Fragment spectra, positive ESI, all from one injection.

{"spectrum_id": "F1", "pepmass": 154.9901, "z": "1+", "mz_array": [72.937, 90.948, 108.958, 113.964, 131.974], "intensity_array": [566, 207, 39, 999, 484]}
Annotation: Reads as inorganic or metal-containing ion. (p = 0.80). RT 247 s.

{"spectrum_id": "F2", "pepmass": 344.2795, "z": "1+", "mz_array": [57.070, 82.065, 95.085, 105.070, 107.085, 109.101, 119.085, 127.112, 131.086, 133.101, 135.116, 136.112, 147.117, 148.112, 159.117, 253.195, 308.257, 327.232], "intensity_array": [690, 254, 310, 228, 290, 350, 309, 390, 278, 254, 235, 426, 336, 367, 338, 882, 251, 999], "annotation": ["C4H9+", "C5H8N+", "C7H11+", "C8H9+", "C8H11+", "C8H13+", "C9H11+", "C8H15O+", "C10H11+", "C10H13+", "C10H15+", "C9H14N+", "C11H15+", "C10H14N+", "C12H15+", "", "C19H34NO2+", ""]}
Annotation: Tentative composition C19H38NO4+. This scan alone may not settle the call. (p = 0.84). RT 247 s.

{"spectrum_id": "F3", "pepmass": 178.1224, "z": "1+", "mz_array": [58.066, 88.022, 91.054, 117.033, 119.049, 128.951, 145.029, 146.032, 146.961, 149.060, 155.974, 178.123], "intensity_array": [219, 62, 148, 55, 495, 18, 113, 40, 21, 17, 67, 999], "annotation": ["C3H8N+", "", "C7H7+", "", "C8H7O+", "", "", "", "", "", "", "precursor"]}
Annotation: The ion is C11H16NO+. This scan alone may not settle the call. (p = 0.98). RT 248 s.
Ranked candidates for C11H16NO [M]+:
- 30% (2-formylphenyl)methyl-trimethylazanium, C[N+](C)(C)Cc1ccccc1C=O
- 25% (3-formylphenyl)methyl-trimethylazanium, C[N+](C)(C)Cc1cccc(C=O)c1
- 9% trimethyl(phenacyl)azanium, C[N+](C)(C)CC(=O)c1ccccc1
- 7% (4-formylphenyl)methyl-trimethylazanium, C[N+](C)(C)Cc1ccc(C=O)cc1
- 29% not listed

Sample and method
Sample origin: Mus musculus
Acquired on: Q Exactive
Study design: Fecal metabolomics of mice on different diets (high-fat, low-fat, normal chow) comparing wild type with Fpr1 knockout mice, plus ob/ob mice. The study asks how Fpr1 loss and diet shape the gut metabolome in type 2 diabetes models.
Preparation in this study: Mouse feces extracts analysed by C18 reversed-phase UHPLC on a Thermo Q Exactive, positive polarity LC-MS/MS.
This injection: material: feces; genotype: ob/ob leptin-deficient; medium: normal chow diet
Study: SEED - Fpr1
Keywords: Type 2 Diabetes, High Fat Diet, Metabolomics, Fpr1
